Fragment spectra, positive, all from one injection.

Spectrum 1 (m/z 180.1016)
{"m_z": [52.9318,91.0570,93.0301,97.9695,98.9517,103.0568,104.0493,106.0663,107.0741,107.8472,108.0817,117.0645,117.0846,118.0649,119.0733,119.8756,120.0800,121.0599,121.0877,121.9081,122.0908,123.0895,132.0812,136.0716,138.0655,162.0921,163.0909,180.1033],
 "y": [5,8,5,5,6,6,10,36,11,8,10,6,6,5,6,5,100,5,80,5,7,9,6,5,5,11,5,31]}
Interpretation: Best ion formula, uncertain: C10H14NO2+. May be an in-source fragment. Confidence 0.65. It comes off at 5.4 min.
Peak formulas, by exact mass: m/z 104.0493 C7H6N+; m/z 118.0649 C8H8N+; m/z 120.0800 C8H10N+; m/z 121.0877 C8H11N+•; m/z 132.0812 C9H10N+; m/z 180.1033 precursor

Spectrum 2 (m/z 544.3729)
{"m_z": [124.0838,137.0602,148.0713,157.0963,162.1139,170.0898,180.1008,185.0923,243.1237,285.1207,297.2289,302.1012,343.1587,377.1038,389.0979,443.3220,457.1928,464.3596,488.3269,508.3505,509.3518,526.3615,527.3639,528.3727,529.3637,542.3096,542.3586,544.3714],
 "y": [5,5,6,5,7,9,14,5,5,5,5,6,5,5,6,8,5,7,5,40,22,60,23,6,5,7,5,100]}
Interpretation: Ion C31H50N3O5+, likely [M+H]+ of C31H49N3O5; structure open. Confidence 0.77. It comes off at 6.4 min.
Peak formulas, by exact mass: m/z 137.0602 C8H9O2+; m/z 148.0713 C4H10N3O3+; m/z 157.0963 C7H13N2O2+; m/z 162.1139 C10H14N2+•; m/z 180.1008 C10H14NO2+; m/z 185.0923 C8H13N2O3+; m/z 285.1207 C16H17N2O3+; m/z 302.1012 C16H16NO5+; m/z 508.3505 C31H46N3O3+; m/z 526.3615 C31H48N3O4+; m/z 544.3714 precursor

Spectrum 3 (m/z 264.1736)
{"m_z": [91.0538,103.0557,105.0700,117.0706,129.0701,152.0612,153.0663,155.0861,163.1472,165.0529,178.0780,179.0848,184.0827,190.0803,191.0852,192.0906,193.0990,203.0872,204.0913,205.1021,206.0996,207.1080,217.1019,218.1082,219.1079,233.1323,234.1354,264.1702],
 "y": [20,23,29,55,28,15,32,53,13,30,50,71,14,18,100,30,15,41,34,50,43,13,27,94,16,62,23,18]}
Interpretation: Ion formula C19H22N+; adduct and structure open. This scan alone may not settle the call. It comes off at 6.0 min.

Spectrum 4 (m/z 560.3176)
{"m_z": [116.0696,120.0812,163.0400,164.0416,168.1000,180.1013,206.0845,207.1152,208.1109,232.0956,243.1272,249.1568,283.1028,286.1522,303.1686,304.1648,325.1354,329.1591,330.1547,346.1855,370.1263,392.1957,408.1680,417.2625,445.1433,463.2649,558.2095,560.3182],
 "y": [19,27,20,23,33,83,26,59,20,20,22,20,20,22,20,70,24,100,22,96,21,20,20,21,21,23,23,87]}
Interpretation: Small ions: 120.0812 C8H10N+, 116.0696 C5H10NO2+. Possible markers: 120.0812 (phenylalanine immonium). It comes off at 4.9 min.

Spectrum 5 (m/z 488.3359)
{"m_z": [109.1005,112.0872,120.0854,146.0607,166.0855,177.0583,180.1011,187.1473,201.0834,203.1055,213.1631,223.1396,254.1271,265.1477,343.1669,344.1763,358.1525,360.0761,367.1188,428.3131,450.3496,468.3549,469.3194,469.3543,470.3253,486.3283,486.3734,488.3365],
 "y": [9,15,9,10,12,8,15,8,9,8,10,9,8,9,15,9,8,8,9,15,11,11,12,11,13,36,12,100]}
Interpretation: Ion formula C29H46NO5+; adduct and structure open. This scan alone may not settle the call. It comes off at 5.9 min.

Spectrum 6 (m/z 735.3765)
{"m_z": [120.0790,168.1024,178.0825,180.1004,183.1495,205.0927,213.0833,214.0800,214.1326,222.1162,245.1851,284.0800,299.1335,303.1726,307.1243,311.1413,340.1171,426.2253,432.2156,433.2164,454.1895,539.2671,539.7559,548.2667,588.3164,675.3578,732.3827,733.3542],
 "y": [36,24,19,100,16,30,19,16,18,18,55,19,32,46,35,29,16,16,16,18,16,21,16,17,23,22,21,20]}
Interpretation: Best ion formula, uncertain: C43H51N4O7+. Confidence 0.54. It comes off at 5.5 min.
Peak formulas, by exact mass: m/z 168.1024 C9H14NO2+; m/z 178.0825 C5H12N3O4+; m/z 180.1004 C10H14NO2+; m/z 183.1495 C10H19N2O+; m/z 205.0927 C6H13N4O4+; m/z 214.1326 C13H16N3+; m/z 245.1851 C12H25N2O3+; m/z 284.0800 C18H10N3O+; m/z 299.1335 C12H19N4O5+; m/z 303.1726 C22H23O+; m/z 307.1243 C10H19N4O7+; m/z 311.1413 C23H19O+; m/z 340.1171 C19H18NO5+; m/z 426.2253 C25H32NO5+; m/z 432.2156 C27H30NO4+; m/z 433.2164 C31H29O2+; m/z 454.1895 C31H24N3O+; m/z 539.2671 C37H35N2O2+; m/z 588.3164 C35H44N2O6+•

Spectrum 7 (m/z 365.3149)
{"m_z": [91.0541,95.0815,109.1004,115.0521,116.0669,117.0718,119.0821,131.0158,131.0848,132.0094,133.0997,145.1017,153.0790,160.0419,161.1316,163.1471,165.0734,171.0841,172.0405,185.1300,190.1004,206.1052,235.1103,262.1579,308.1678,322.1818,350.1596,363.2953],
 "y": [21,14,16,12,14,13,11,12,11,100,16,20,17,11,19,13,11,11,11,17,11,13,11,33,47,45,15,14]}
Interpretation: Small ions: 163.1471 C12H19+, 161.1316 C12H17+, 145.1017 C11H13+, 131.0848 C10H11+, 109.1004 C8H13+, 91.0541 C7H7+. Possible markers: 91.0541 (benzyl or tropylium). It comes off at 6.5 min.

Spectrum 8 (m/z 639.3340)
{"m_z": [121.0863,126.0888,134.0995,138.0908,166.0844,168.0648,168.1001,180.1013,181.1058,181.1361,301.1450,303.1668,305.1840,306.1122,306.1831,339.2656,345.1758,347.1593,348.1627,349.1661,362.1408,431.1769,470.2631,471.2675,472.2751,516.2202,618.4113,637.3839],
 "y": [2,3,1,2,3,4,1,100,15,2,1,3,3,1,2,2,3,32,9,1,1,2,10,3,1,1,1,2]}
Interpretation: Ion C34H47N4O8+, likely [M+H]+ of C34H46N4O8; structure open. Confidence 0.76. It comes off at 6.3 min.
Peak formulas, by exact mass: m/z 180.1013 C10H14NO2+; m/z 347.1593 C18H23N2O5+; m/z 470.2631 C26H36N3O5+

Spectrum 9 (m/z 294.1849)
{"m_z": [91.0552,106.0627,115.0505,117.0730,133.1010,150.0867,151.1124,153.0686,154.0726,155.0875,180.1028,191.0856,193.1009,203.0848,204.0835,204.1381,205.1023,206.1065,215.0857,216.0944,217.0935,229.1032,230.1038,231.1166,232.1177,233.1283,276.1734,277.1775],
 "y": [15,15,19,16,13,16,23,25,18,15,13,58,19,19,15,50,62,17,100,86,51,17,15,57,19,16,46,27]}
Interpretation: Ion C20H24NO+, likely [M+H]+ of C20H23NO; structure open. Some main peaks are unassigned, so the spectrum may be mixed. It comes off at 4.9 min.

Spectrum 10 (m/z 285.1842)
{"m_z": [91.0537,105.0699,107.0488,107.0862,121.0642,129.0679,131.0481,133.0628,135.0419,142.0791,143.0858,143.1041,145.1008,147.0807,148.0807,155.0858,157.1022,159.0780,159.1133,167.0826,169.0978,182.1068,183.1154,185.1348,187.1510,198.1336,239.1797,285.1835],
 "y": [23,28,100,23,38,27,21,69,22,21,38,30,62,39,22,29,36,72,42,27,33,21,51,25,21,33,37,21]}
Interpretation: Ion formula C19H25O2+; adduct and structure open. It comes off at 5.1 min.

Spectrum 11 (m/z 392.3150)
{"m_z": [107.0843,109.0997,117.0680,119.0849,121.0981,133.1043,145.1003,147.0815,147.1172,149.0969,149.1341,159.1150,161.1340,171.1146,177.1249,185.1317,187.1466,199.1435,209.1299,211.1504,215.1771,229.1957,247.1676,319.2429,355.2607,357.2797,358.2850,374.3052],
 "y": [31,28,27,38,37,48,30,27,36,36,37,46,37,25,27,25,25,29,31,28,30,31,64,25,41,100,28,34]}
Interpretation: Ion formula C24H42NO3+; adduct and structure open. It comes off at 6.5 min.

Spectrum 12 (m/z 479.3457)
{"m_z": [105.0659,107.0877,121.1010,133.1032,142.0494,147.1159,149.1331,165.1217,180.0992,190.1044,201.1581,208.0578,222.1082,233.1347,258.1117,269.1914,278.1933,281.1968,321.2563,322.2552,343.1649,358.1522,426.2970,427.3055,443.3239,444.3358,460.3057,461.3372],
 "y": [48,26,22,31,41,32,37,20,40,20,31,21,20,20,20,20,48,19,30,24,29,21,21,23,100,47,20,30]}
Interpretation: Mass differences fit 2 H2O to 443.3239. Small ions: 147.1159 C11H15+, 142.0494 C6H8NO3+, 121.1010 C9H13+. It comes off at 5.8 min.

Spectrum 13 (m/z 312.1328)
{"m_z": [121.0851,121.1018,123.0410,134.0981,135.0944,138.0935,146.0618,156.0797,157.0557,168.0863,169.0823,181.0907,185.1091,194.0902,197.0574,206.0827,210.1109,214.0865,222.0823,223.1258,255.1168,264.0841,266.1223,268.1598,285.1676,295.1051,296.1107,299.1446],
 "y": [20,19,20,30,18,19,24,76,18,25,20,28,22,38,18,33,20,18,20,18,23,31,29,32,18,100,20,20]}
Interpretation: Mass differences fit NH3 to 295.1051. Small ions: 156.0797 C11H10N+, 121.1018 C9H13+, 121.0851 C5H13O3+. It comes off at 5.2 min.

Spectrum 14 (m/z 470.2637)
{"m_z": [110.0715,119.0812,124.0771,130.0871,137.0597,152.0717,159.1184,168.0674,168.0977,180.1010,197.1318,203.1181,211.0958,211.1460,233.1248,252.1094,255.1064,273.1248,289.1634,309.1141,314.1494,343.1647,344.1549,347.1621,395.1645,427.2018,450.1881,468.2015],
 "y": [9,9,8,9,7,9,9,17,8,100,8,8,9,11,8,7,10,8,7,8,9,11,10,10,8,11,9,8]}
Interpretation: Best ion formula, uncertain: C26H36N3O5+. This scan alone may not settle the call. Confidence 0.61. It comes off at 5.5 min.
Peak formulas, by exact mass: m/z 110.0715 C5H8N3+; m/z 119.0812 C4H11N2O2+; m/z 137.0597 C8H9O2+; m/z 168.0674 C11H8N2+•; m/z 168.0977 C4H14N3O4+; m/z 180.1010 C10H14NO2+; m/z 197.1318 C15H17+; m/z 203.1181 C12H15N2O+; m/z 211.0958 C11H15O4+; m/z 314.1494 C17H20N3O3+; m/z 343.1647 C19H23N2O4+; m/z 347.1621 C23H23O3+

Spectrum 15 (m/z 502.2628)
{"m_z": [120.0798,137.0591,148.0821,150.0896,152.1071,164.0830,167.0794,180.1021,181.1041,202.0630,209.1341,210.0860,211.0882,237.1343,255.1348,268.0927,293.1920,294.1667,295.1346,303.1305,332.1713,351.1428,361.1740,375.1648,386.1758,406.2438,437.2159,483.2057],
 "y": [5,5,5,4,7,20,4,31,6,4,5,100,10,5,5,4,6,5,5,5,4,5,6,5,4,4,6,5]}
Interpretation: Small ions: 152.1071 C9H14NO+, 120.0798 C8H10N+. It comes off at 4.9 min.

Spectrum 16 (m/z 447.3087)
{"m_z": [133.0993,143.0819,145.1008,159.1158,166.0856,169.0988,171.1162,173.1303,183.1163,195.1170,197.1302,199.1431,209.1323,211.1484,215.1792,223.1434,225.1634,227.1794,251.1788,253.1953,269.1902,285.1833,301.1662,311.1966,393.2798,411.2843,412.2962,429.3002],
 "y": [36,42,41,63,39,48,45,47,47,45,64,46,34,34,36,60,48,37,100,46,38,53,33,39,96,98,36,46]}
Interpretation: Best ion formula, uncertain: C27H43O5+. It comes off at 6.7 min.

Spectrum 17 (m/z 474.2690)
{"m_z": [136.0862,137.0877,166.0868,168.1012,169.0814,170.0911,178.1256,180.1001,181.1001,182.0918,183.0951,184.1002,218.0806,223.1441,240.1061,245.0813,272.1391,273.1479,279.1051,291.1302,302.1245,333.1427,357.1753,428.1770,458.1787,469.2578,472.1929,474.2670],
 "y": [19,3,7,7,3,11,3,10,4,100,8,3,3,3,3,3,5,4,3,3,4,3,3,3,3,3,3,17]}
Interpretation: Small ions: 170.0911 C7H12N3O2+, 166.0868 C9H12NO2+, 136.0862 C7H10N3+. It comes off at 5.0 min.

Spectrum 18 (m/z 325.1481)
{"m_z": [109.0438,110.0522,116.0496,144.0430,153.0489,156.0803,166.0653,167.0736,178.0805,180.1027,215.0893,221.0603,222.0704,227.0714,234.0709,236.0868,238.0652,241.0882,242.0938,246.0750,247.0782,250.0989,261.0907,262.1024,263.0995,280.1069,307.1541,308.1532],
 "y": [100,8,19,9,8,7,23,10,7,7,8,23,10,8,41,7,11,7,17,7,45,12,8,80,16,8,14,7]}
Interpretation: Small ions: 156.0803 C11H10N+, 116.0496 C8H6N+. It comes off at 5.3 min.

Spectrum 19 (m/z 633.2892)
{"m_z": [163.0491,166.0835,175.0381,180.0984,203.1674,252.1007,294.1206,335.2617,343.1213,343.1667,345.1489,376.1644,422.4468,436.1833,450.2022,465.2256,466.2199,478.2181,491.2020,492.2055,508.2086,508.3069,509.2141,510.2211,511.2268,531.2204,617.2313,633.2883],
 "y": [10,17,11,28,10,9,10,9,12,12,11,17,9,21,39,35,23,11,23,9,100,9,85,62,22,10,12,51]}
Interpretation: Best ion formula, uncertain: C34H41N4O8+. Confidence 0.59. It comes off at 5.2 min.
Peak formulas, by exact mass: m/z 163.0491 C8H7N2O2+; m/z 175.0381 C10H7O3+; m/z 252.1007 C16H14NO2+; m/z 343.1213 C25H15N2+; m/z 345.1489 C23H21O3+; m/z 376.1644 C22H22N3O3+; m/z 436.1833 C24H26N3O5+; m/z 466.2199 C27H32NO6+; m/z 491.2020 C29H31O7+; m/z 509.2141 C29H33O8+; m/z 510.2211 C27H32N3O7+; m/z 531.2204 C29H31N4O6+; m/z 633.2883 precursor

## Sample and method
Organisms in the study include: Homo sapiens, Rattus norvegicus
Acquired on: maXis
Preparation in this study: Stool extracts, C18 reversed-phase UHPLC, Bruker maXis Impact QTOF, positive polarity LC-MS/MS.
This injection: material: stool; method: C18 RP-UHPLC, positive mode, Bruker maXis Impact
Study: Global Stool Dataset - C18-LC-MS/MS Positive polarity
Tags: Stool
MassIVE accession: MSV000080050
